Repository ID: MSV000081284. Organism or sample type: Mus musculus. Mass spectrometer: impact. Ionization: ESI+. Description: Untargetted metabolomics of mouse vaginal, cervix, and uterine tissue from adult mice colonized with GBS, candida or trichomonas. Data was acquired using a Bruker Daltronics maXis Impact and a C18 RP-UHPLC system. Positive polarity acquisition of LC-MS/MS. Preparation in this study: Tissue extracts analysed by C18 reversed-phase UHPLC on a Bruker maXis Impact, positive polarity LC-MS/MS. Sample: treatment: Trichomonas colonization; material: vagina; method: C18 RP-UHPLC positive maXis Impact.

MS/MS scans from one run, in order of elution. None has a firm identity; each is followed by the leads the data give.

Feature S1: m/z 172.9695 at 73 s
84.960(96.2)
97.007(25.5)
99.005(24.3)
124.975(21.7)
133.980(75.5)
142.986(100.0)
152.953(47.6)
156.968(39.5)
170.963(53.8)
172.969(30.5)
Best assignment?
Likely inorganic or metal-containing ion.

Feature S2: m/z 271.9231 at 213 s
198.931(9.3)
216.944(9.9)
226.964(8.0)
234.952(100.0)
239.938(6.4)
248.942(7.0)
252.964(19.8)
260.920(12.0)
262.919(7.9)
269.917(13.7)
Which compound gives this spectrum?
Likely inorganic or metal-containing ion.

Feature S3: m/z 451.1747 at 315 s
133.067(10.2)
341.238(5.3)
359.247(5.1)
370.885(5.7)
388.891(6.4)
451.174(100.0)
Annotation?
Ion formula probably C24H28NaO7+. This ion alone may not settle the call.

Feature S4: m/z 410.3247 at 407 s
88.077(1.9)
114.092(3.4) (C6H12NO+)
132.103(67.2) (C6H14NO2+)
133.108(4.5)
154.947(1.2)
283.262(1.7)
363.176(1.4)
370.879(1.8)
410.325(100.0) (C22H45NNaO4+ (precursor))
Annotation?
Ion formula probably C22H45NNaO4+.
Candidates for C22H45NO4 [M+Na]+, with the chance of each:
0.46 2-[bis(2-hydroxyethyl)amino]ethyl hexadecanoate, CCCCCCCCCCCCCCCC(=O)OCCN(CCO)CCO
0.54 other

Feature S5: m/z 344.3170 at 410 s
70.066(6.7) (C4H8N+)
86.098(2.4)
88.076(46.8) (C4H10NO+)
95.087(2.6)
106.087(38.1) (C4H12NO2+)
125.002(2.5)
191.022(3.0)
283.265(100.0) (C18H35O2+ loss of C2H7NO)
284.269(17.4)
344.317(6.4) (C20H42NO3+ (precursor))
Annotation?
[M+H]+ of C20H41NO3; a weak lead is N,N-bis(2-hydroxyethyl)hexadecanamide, CCCCCCCCCCCCCCCC(=O)N(CCO)CCO or something close to it.
Candidates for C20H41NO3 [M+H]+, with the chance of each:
0.23 N,N-bis(2-hydroxyethyl)hexadecanamide, CCCCCCCCCCCCCCCC(=O)N(CCO)CCO
0.05 2-(2-hydroxyethylamino)ethyl hexadecanoate, CCCCCCCCCCCCCCCC(=O)OCCNCCO (in silico)
0.72 other

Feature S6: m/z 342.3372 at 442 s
119.087(2.3)
163.016(2.5)
229.077(2.9)
247.087(4.3)
280.264(3.7)
283.265(100.0) (C18H35O2+ loss of C3H9N)
284.266(24.9)
298.277(3.2)
331.221(4.7)
342.334(5.1)
Identity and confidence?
The ion is C21H44NO2+. A better scan would help confirm this.

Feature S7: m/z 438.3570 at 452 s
88.077(1.4)
114.092(1.5)
132.102(62.2) (C6H14NO2+)
133.106(3.5)
176.060(0.8)
184.077(1.1)
311.296(3.2) (C20H39O2+)
312.299(0.8)
351.182(0.8)
438.357(100.0) (C24H49NNaO4+ (precursor))
What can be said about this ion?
Likely formula C24H49NO4 ([M+Na]+, ion C24H49NNaO4+).
Candidates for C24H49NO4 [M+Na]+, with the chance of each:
0.46 CCCCCCCCCCCCCCCCCC(=O)OCCN(CCO)CCO
0.54 other

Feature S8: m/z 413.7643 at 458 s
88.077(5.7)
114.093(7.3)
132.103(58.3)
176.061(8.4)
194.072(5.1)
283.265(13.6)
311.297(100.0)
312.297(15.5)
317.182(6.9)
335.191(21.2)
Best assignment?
Unknown.

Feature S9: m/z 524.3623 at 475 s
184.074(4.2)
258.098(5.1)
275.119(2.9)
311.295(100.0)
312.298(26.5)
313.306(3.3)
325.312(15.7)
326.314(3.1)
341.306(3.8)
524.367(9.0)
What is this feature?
Ranked ion formulas (unconfirmed): C26H54NO7S+ 0.22.

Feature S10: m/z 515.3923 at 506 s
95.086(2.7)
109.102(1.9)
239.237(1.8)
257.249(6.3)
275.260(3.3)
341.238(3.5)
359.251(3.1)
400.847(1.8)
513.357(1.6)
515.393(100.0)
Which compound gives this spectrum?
No annotation.

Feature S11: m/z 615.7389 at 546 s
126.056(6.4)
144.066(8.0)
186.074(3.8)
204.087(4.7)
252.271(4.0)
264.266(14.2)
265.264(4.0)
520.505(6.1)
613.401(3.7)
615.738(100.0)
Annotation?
No annotation.

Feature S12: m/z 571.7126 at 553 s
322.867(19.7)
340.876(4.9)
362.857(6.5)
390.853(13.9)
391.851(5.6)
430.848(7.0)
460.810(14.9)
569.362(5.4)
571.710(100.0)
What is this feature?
Likely inorganic or metal-containing ion.

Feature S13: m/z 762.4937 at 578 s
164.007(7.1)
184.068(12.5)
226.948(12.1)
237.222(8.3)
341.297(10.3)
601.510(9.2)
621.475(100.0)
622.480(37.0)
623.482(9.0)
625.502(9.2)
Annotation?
Losses from the precursor: C2H8NO4P to 621.475.
